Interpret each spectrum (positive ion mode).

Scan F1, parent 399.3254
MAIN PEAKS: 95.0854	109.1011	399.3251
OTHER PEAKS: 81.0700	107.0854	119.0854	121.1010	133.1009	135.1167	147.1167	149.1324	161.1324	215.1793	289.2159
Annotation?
Ion C27H43O2+, likely [M+H-2H2O]+ of C27H46O4; structure open. Likely class: Steroids and steroid derivatives. Elutes at 410 s.
Peak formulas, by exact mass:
- 399.3251: precursor
- 289.2159: C19H29O2+ (C8H14 lost)
- 215.1793: C16H23+ (C11H20O2 lost)
- 161.1324: C12H17+
- 149.1324: C11H17+
- 147.1167: C11H15+
- 135.1167: C10H15+
- 133.1009: C10H13+
- 119.0854: C9H11+
- 109.1011: C8H13+
- 107.0854: C8H11+
- 95.0854: C7H11+
- 81.0700: C6H9+
Chance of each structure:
- 3beta,7beta-Dihydroxy-5beta-cholestan-26-oic acid, CC(CCCC(C)C1CCC2C3C(O)CC4CC(O)CCC4(C)C3CCC12C)C(=O)O as [M+H-2H2O]+ 21%
- 3-hydroxy-5-cholestenoic acid, CC(CCCC(C)C1CCC2C3CC=C4CC(O)CCC4(C)C3CCC12C)C(=O)O as [M+H-H2O]+ 20%
- other 59%

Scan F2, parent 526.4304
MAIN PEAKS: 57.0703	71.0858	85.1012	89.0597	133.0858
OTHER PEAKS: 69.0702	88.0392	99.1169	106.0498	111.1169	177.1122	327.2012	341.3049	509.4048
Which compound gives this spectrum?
[M+NH4]+ of C27H56O8; a weak lead is CCCCCCCCCCCCCOCCOCCOCCOCCOCCOCCOCCO or something close to it. Elutes at 424 s.
Peak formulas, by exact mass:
- 509.4048: C27H57O8+ (NH3 lost)
- 327.2012: C14H31O8+ (C13H29N lost)
- 111.1169: C8H15+
- 99.1169: C7H15+
- 85.1012: C6H13+
- 71.0858: C5H11+
- 69.0702: C5H9+
- 57.0703: C4H9+
Chance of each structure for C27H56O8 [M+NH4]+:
- CCCCCCCCCCCCCOCCOCCOCCOCCOCCOCCOCCO 68%
- CC(C)CCCCCCCCCCOCCOCCOCCOCCOCCOCCOCCO 4%
- other 28%

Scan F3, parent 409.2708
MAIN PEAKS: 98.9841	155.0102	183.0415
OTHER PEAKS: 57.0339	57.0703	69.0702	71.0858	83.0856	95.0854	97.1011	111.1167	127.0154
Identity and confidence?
Tentative composition C20H42O6P+. Elutes at 419 s.
Peak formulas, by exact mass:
- 183.0415: C5H12O5P+
- 155.0102: C3H8O5P+
- 127.0154: C2H8O4P+
- 111.1167: C8H15+
- 98.9841: H4O4P+
- 97.1011: C7H13+
- 95.0854: C7H11+
- 83.0856: C6H11+
- 71.0858: C5H11+
- 69.0702: C5H9+
- 57.0703: C4H9+
- 57.0339: C3H5O+

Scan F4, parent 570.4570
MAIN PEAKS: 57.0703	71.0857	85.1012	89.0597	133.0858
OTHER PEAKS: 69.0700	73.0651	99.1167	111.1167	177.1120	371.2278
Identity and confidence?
[M+NH4]+ of C29H60O9; a weak lead is CCCCCCCCCCCCCOCCOCCOCCOCCOCCOCCOCCOCCO or something close to it. Elutes at 421 s.
Peak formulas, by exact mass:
- 371.2278: C16H35O9+ (C13H29N lost)
- 177.1120: C8H17O4+
- 133.0858: C6H13O3+
- 111.1167: C8H15+
- 99.1167: C7H15+
- 89.0597: C4H9O2+
- 85.1012: C6H13+
- 73.0651: C4H9O+
- 71.0857: C5H11+
- 69.0700: C5H9+
- 57.0703: C4H9+
Chance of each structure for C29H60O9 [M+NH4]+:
- CCCCCCCCCCCCCOCCOCCOCCOCCOCCOCCOCCOCCO 41%
- CC(C)CCCCCCCCCCOCCOCCOCCOCCOCCOCCOCCOCCO 10%
- other 49%

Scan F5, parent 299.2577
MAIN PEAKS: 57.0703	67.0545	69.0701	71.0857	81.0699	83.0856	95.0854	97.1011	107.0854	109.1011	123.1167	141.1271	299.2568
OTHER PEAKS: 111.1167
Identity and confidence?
Ion C18H35O3+, likely [M+H]+ of C18H34O3; structure open. Likely class: Fatty Acyls. Elutes at 431 s.
Peak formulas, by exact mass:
- 299.2568: precursor
- 141.1271: C9H17O+ (C9H18O2 lost)
- 123.1167: C9H15+ (C9H20O3 lost)
- 111.1167: C8H15+ (C10H20O3 lost)
- 109.1011: C8H13+ (C10H22O3 lost)
- 107.0854: C8H11+ (C10H24O3 lost)
- 97.1011: C7H13+
- 95.0854: C7H11+
- 83.0856: C6H11+
- 81.0699: C6H9+
- 71.0857: C5H11+
- 69.0701: C5H9+
- 67.0545: C5H7+
- 57.0703: C4H9+
Chance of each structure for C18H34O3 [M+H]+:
- 9-Oxooctadecanoic acid, CCCCCCCCCC(=O)CCCCCCCC(=O)O 30%
- 10-Oxooctadecanoic acid, CCCCCCCCC(=O)CCCCCCCCC(=O)O 5%
- FA 18:1+1O, CCCCCCCCC1OC1CCCCCCCC(=O)O 4%
- other 61%

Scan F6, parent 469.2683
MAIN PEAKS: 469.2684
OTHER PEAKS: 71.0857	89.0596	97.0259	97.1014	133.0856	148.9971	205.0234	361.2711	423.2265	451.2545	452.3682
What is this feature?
Ranked ion formulas (unconfirmed): C23H43NaO6P+, score 0.21. Losses from the precursor: C2H6O to 423.2265. By mass alone: 133.0856 C6H13O3+, 97.1014 C7H13+, 89.0596 C4H9O2+, 71.0857 C5H11+. Often a marker: 89.0596 (polyethylene glycol unit); isomers are possible. Elutes at 429 s.

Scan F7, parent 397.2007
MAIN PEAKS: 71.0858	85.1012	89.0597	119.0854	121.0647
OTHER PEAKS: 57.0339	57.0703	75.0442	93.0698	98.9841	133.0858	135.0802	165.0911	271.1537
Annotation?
Tentative composition C24H29O5+. This scan alone may not settle the call. Elutes at 414 s.
Peak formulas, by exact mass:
- 271.1537: C14H23O5+ (C10H6 lost)
- 165.0911: C10H13O2+
- 135.0802: C9H11O+
- 121.0647: C8H9O+
- 119.0854: C9H11+
- 93.0698: C7H9+
- 85.1012: C6H13+
- 75.0442: C3H7O2+
- 71.0858: C5H11+
- 57.0703: C4H9+
- 57.0339: C3H5O+

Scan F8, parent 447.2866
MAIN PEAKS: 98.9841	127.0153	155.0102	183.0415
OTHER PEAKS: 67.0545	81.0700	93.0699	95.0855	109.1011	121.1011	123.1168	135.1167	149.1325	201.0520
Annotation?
Tentative composition C28H40NaO3+. This ion alone may not settle the call. Elutes at 429 s.
Peak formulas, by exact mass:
- 201.0520: C10H10NaO3+
- 183.0415: C10H8NaO2+
- 149.1325: C11H17+
- 135.1167: C10H15+
- 127.0153: C7H4NaO+
- 123.1168: C9H15+
- 109.1011: C8H13+
- 95.0855: C7H11+
- 93.0699: C7H9+
- 81.0700: C6H9+
- 67.0545: C5H7+

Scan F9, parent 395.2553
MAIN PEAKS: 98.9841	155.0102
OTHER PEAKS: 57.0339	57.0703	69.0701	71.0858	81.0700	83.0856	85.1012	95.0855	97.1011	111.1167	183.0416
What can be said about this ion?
Tentatively the lipid LPA O-16:1 (C19H39O6P, [M+H]+). Elutes at 419 s.
Peak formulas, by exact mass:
- 183.0416: C5H12O5P+
- 155.0102: C3H8O5P+
- 111.1167: C8H15+
- 98.9841: H4O4P+
- 97.1011: C7H13+
- 95.0855: C7H11+
- 85.1012: C6H13+
- 83.0856: C6H11+
- 81.0700: C6H9+
- 71.0858: C5H11+
- 69.0701: C5H9+
- 57.0703: C4H9+
- 57.0339: C3H5O+

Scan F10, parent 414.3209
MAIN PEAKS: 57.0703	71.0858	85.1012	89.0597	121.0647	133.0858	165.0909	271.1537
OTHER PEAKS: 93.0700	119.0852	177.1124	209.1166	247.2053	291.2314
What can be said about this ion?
Ion C23H44NO5+, likely [M+NH4]+ of C23H40O5; structure open. Elutes at 416 s.
Peak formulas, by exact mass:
- 271.1537: C14H23O5+ (C9H21N lost)
- 209.1166: C12H17O3+
- 165.0909: C10H13O2+
- 121.0647: C8H9O+
- 119.0852: C9H11+
- 93.0700: C7H9+
- 85.1012: C6H13+
- 71.0858: C5H11+
- 57.0703: C4H9+
Chance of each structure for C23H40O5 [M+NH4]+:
- CCCCCCC(C)(C)c1ccc(OCCOCCOCCOCCO)cc1 30%
- other 70%

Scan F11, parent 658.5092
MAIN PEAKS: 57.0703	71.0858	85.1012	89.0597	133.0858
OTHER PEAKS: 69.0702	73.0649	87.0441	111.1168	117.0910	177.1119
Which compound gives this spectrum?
[M+NH4]+ of C33H68O11; a weak lead is C13-Alcohol-10-ethoxylate, CCCCCCCCCCCCCOCCOCCOCCOCCOCCOCCOCCOCCOCCOCCO or something close to it. Likely class: Organooxygen compounds. Elutes at 420 s.
Peak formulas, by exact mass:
- 177.1119: C8H17O4+
- 133.0858: C6H13O3+
- 117.0910: C6H13O2+
- 111.1168: C8H15+
- 89.0597: C4H9O2+
- 87.0441: C4H7O2+
- 85.1012: C6H13+
- 73.0649: C4H9O+
- 71.0858: C5H11+
- 69.0702: C5H9+
- 57.0703: C4H9+
Chance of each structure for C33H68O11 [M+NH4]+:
- C13-Alcohol-10-ethoxylate, CCCCCCCCCCCCCOCCOCCOCCOCCOCCOCCOCCOCCOCCOCCO 38%
- CC(C)CCCCCCCCCCOCCOCCOCCOCCOCCOCCOCCOCCOCCOCCO 4%
- other 58%

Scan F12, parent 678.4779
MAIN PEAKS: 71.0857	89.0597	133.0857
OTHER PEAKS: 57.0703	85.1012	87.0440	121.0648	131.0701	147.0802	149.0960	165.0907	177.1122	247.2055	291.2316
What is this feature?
[M+NH4]+ of C35H64O11; a weak lead is CCCCCCCCCc1ccc(OCCOCCOCCOCCOCCOCCOCCOCCOCCOCCO)cc1 or something close to it. Elutes at 412 s.
Peak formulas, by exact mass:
- 291.2316: C19H31O2+
- 247.2055: C17H27O+
- 177.1122: C8H17O4+
- 165.0907: C10H13O2+
- 149.0960: C10H13O+
- 147.0802: C10H11O+
- 133.0857: C6H13O3+
- 131.0701: C6H11O3+
- 121.0648: C8H9O+
- 89.0597: C4H9O2+
- 87.0440: C4H7O2+
- 85.1012: C6H13+
- 71.0857: C5H11+
- 57.0703: C4H9+
Chance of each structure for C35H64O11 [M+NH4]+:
- CCCCCCCCCc1ccc(OCCOCCOCCOCCOCCOCCOCCOCCOCCOCCO)cc1 18%
- CCCCCCC(C)(C)c1ccc(OCCOCCOCCOCCOCCOCCOCCOCCOCCOCCO)cc1 14%
- CC(C)CC(C)CC(C)c1ccc(OCCOCCOCCOCCOCCOCCOCCOCCOCCOCCO)cc1 6%
- other 62%

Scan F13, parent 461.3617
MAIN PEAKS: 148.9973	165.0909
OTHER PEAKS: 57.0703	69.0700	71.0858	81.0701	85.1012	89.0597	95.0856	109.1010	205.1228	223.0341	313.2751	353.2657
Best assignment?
Ion C29H49O4+, likely [M+H]+ of C29H48O4; structure open. Elutes at 430 s.
Peak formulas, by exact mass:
- 205.1228: C13H17O2+
- 165.0909: C10H13O2+
- 109.1010: C8H13+
- 95.0856: C7H11+
- 85.1012: C6H13+
- 81.0701: C6H9+
- 71.0858: C5H11+
- 69.0700: C5H9+
- 57.0703: C4H9+
Chance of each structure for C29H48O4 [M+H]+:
- 13'-carboxy-alpha-tocopherol, Cc1c(C)c2c(c(C)c1O)CCC(C)(CCCC(C)CCCC(C)CCCC(C)C(=O)O)O2 23%
- Cc1c(C)c2c(c(C)c1OCCCCC(=O)O)CCC(C)(CCCC(C)CCCC(C)C)O2 4%
- CC(=O)OCCCOc1c(C)c(C)c2c(c1C)CCC(C)(CCCC(C)CCCC(C)C)O2 4%
- other 69%

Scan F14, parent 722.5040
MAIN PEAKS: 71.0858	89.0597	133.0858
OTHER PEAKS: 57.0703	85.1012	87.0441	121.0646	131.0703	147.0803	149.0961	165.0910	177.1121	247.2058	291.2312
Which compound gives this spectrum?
[M+NH4]+ of C37H68O12; a weak lead is CCCCCCCCCc1ccc(OCCOCCOCCOCCOCCOCCOCCOCCOCCOCCOCCO)cc1 or something close to it. Elutes at 410 s.
Peak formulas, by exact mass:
- 291.2312: C19H31O2+
- 247.2058: C17H27O+
- 177.1121: C8H17O4+
- 165.0910: C10H13O2+
- 149.0961: C10H13O+
- 147.0803: C10H11O+
- 133.0858: C6H13O3+
- 131.0703: C6H11O3+
- 121.0646: C8H9O+
- 89.0597: C4H9O2+
- 87.0441: C4H7O2+
- 85.1012: C6H13+
- 71.0858: C5H11+
- 57.0703: C4H9+
Chance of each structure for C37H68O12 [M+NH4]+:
- CCCCCCCCCc1ccc(OCCOCCOCCOCCOCCOCCOCCOCCOCCOCCOCCO)cc1 37%
- CCCCCCC(C)(C)c1ccc(OCCOCCOCCOCCOCCOCCOCCOCCOCCOCCOCCO)cc1 11%
- CCC(C)CCC(CC)c1ccc(OCCOCCOCCOCCOCCOCCOCCOCCOCCOCCOCCO)cc1 6%
- other 46%

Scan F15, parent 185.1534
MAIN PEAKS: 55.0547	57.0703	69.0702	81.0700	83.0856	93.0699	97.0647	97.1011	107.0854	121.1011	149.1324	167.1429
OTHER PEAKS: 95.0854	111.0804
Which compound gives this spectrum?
Likely delta-Undecalactone, CCCCCCC1CCCC(=O)O1 or a close isomer (C11H20O2, [M+H]+). Elutes at 421 s.
Peak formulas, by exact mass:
- 167.1429: C11H19O+ (H2O lost)
- 149.1324: C11H17+ (2 H2O lost)
- 111.0804: C7H11O+ (C4H10O lost)
- 107.0854: C8H11+ (C3H10O2 lost)
- 97.1011: C7H13+ (C4H8O2 lost)
- 97.0647: C6H9O+ (C5H12O lost)
- 95.0854: C7H11+ (C4H10O2 lost)
- 93.0699: C7H9+ (C4H12O2 lost)
- 83.0856: C6H11+ (C5H10O2 lost)
- 81.0700: C6H9+ (C5H12O2 lost)
- 69.0702: C5H9+ (C6H12O2 lost)
- 57.0703: C4H9+ (C7H12O2 lost)
- 55.0547: C4H7+ (C7H14O2 lost)
Chance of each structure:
- delta-Undecalactone, CCCCCCC1CCCC(=O)O1 as [M+H]+ 25%
- 11-hydroxyundecanoic acid, O=C(O)CCCCCCCCCCO as [M+H-H2O]+ 6%
- CCCCCCC1(C)CCC(=O)O1 as [M+H]+ 4%
- other 65%

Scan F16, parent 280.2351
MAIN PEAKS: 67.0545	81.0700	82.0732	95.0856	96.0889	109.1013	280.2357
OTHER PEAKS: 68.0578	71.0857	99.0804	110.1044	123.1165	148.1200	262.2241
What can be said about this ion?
The ion is C18H31O2+. What was isolated is the M+1 isotope of that ion. Elutes at 411 s.

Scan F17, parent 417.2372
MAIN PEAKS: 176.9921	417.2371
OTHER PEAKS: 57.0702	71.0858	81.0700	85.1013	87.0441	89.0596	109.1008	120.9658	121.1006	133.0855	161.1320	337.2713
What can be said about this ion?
Ion C19H39NaO6P+, likely [M+Na]+ of C19H39O6P; structure open. This scan alone may not settle the call. Elutes at 418 s.
Peak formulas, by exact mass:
- 417.2371: precursor
- 337.2713: C19H38NaO3+ (HPO3 lost)
- 176.9921: C3H7NaO5P+
- 161.1320: C12H17+
- 133.0855: C6H13O3+
- 109.1008: C8H13+
- 89.0596: C4H9O2+
- 87.0441: C4H7O2+
- 85.1013: C6H13+
- 81.0700: C6H9+
- 71.0858: C5H11+
- 57.0702: C4H9+
Chance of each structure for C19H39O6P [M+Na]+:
- (2-pentadecyl-1,3-dioxolan-4-yl)methyl dihydrogen phosphate, CCCCCCCCCCCCCCCC1OCC(COP(=O)(O)O)O1 25%
- 1-hexadecylglycerone 3-phosphate, CCCCCCCCCCCCCCCCOCC(=O)COP(=O)(O)O 12%
- other 63%

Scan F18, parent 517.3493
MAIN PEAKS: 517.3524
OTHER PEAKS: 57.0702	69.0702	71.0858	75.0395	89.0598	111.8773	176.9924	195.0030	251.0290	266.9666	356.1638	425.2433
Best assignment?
Tentative composition C29H50NaO6+. This ion alone may not settle the call. Elutes at 410 s.

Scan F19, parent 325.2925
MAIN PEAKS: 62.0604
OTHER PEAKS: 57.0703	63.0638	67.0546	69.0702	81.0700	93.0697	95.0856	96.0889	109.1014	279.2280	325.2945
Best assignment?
Tentatively the lipid NAE 18:2 (C20H37NO2, [M+H]+). What was isolated is the M+1 isotope of that ion. Elutes at 422 s.

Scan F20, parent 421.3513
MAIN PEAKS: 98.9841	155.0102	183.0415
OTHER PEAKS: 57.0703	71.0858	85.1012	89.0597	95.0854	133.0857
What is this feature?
Tentative composition C23H49O6+. Some main peaks are unassigned, so the spectrum may be mixed. Elutes at 425 s.

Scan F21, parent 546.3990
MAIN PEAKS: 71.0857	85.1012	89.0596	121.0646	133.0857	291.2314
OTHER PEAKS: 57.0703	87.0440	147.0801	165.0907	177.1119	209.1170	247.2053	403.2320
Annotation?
[M+NH4]+ of C29H52O8; a weak lead is CCCCCCCCCc1ccc(OCCOCCOCCOCCOCCOCCOCCO)cc1 or something close to it. Elutes at 413 s.
Peak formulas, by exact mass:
- 403.2320: C20H35O8+ (C9H21N lost)
- 291.2314: C19H31O2+
- 247.2053: C17H27O+
- 209.1170: C12H17O3+
- 165.0907: C10H13O2+
- 147.0801: C10H11O+
- 121.0646: C8H9O+
- 87.0440: C4H7O2+
- 85.1012: C6H13+
- 71.0857: C5H11+
- 57.0703: C4H9+
Chance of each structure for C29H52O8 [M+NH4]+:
- CCCCCCCCCc1ccc(OCCOCCOCCOCCOCCOCCOCCO)cc1 22%
- CCCCCCC(C)(C)c1ccc(OCCOCCOCCOCCOCCOCCOCCO)cc1 18%
- other 60%

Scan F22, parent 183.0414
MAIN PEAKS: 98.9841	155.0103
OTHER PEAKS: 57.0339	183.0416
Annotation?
Ion C5H12O5P+, likely [M+H]+ of C5H11O5P; structure open. Elutes at 424 s.
Peak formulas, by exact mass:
- 183.0416: precursor
- 155.0103: C3H8O5P+ (C2H4 lost)
- 98.9841: H4O4P+ (C5H8O lost)
- 57.0339: C3H5O+ (C2H7O4P lost)
Chance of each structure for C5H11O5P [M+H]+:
- ethyl oxiran-2-ylmethyl hydrogen phosphate, CCOP(=O)(O)OCC1CO1 30%
- CCOP1(=O)OCC(CO)O1 (in silico) 10%
- CCOP1(=O)OCC(O)CO1 (in silico) 3%
- other 57%

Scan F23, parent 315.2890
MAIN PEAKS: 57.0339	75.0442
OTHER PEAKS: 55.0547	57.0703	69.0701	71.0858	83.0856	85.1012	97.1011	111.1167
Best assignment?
Probably MG O-16:1, C19H38O3, as [M+H]+. Elutes at 419 s.
Peak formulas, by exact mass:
- 111.1167: C8H15+
- 97.1011: C7H13+
- 85.1012: C6H13+
- 83.0856: C6H11+
- 75.0442: C3H7O2+
- 71.0858: C5H11+
- 69.0701: C5H9+
- 57.0703: C4H9+
- 57.0339: C3H5O+
- 55.0547: C4H7+

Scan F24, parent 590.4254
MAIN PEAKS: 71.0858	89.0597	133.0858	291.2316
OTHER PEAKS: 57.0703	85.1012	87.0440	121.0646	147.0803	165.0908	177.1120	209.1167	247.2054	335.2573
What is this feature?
[M+NH4]+ of C31H56O9; a weak lead is CCCCCCCCCc1ccc(OCCOCCOCCOCCOCCOCCOCCOCCO)cc1 or something close to it. Elutes at 413 s.
Peak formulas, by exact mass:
- 291.2316: C19H31O2+
- 247.2054: C17H27O+
- 209.1167: C12H17O3+
- 165.0908: C10H13O2+
- 147.0803: C10H11O+
- 121.0646: C8H9O+
- 87.0440: C4H7O2+
- 85.1012: C6H13+
- 71.0858: C5H11+
- 57.0703: C4H9+
Chance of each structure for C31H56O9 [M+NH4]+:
- CCCCCCCCCc1ccc(OCCOCCOCCOCCOCCOCCOCCOCCO)cc1 30%
- CCCCCCC(C)(C)c1ccc(OCCOCCOCCOCCOCCOCCOCCOCCO)cc1 20%
- other 50%

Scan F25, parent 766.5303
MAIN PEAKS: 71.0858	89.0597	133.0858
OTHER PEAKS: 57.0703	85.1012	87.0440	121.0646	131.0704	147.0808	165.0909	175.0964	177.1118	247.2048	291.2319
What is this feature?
[M+NH4]+ of C39H72O13; a weak lead is CCCCCCCCCc1ccc(OCCOCCOCCOCCOCCOCCOCCOCCOCCOCCOCCOCCO)cc1 or something close to it. Elutes at 409 s.
Peak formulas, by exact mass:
- 291.2319: C19H31O2+
- 247.2048: C17H27O+
- 177.1118: C8H17O4+
- 175.0964: C8H15O4+
- 165.0909: C10H13O2+
- 147.0808: C10H11O+
- 133.0858: C6H13O3+
- 131.0704: C6H11O3+
- 121.0646: C8H9O+
- 89.0597: C4H9O2+
- 87.0440: C4H7O2+
- 85.1012: C6H13+
- 71.0858: C5H11+
- 57.0703: C4H9+
Chance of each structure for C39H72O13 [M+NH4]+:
- CCCCCCCCCc1ccc(OCCOCCOCCOCCOCCOCCOCCOCCOCCOCCOCCOCCO)cc1 33%
- CCCCCCC(C)(C)c1ccc(OCCOCCOCCOCCOCCOCCOCCOCCOCCOCCOCCOCCO)cc1 4%
- other 63%

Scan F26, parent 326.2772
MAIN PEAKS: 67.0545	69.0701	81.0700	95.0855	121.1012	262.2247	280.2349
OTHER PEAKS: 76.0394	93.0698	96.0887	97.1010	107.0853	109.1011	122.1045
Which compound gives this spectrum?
Tentative composition C20H37O3+. What was isolated is the M+1 isotope of that ion. Elutes at 416 s.

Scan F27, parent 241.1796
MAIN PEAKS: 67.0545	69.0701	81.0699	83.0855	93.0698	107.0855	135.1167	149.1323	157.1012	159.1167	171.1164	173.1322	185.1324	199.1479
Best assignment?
Tentatively the lipid FA 12:2;O ethyl ester (C14H24O3, [M+H]+). Elutes at 417 s.
Peak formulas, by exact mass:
- 173.1322: C13H17+ (CH8O3 lost)
- 171.1164: C13H15+ (CH10O3 lost)
- 159.1167: C12H15+ (C2H10O3 lost)
- 157.1012: C12H13+ (C2H12O3 lost)
- 149.1323: C11H17+ (C3H8O3 lost)
- 135.1167: C10H15+ (C4H10O3 lost)
- 107.0855: C8H11+ (C6H14O3 lost)
- 93.0698: C7H9+ (C7H16O3 lost)
- 83.0855: C6H11+ (C8H14O3 lost)
- 81.0699: C6H9+ (C8H16O3 lost)
- 69.0701: C5H9+ (C9H16O3 lost)
- 67.0545: C5H7+ (C9H18O3 lost)

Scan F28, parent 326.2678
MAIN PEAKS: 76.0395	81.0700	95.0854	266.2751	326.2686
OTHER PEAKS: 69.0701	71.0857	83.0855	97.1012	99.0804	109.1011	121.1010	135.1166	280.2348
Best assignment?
Probably FA 17:1 amide of glycine, C19H35NO3, as [M+H]+. Elutes at 410 s.
Peak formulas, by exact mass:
- 326.2686: precursor
- 135.1166: C10H15+ (C9H21NO3 lost)
- 109.1011: C8H13+
- 99.0804: C6H11O+
- 97.1012: C7H13+
- 95.0854: C7H11+
- 83.0855: C6H11+
- 81.0700: C6H9+
- 76.0395: C2H6NO2+
- 71.0857: C5H11+
- 69.0701: C5H9+

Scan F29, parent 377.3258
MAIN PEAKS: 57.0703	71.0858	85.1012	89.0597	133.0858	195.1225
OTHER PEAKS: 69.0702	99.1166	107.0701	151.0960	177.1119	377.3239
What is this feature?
[M+H]+ of C21H44O5; a weak lead is 2-[2-[2-(2-tridecoxyethoxy)ethoxy]ethoxy]ethanol, CCCCCCCCCCCCCOCCOCCOCCOCCO or something close to it. Elutes at 426 s.
Peak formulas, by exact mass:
- 377.3239: precursor
- 195.1225: C8H19O5+ (C13H26 lost)
- 151.0960: C6H15O4+
- 107.0701: C4H11O3+
- 99.1166: C7H15+
- 85.1012: C6H13+
- 71.0858: C5H11+
- 69.0702: C5H9+
- 57.0703: C4H9+
Chance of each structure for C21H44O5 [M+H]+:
- 2-[2-[2-(2-tridecoxyethoxy)ethoxy]ethoxy]ethanol, CCCCCCCCCCCCCOCCOCCOCCOCCO 58%
- other 42%

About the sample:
Source given for the study: environmental samples
Acquired on: Q Exactive
Study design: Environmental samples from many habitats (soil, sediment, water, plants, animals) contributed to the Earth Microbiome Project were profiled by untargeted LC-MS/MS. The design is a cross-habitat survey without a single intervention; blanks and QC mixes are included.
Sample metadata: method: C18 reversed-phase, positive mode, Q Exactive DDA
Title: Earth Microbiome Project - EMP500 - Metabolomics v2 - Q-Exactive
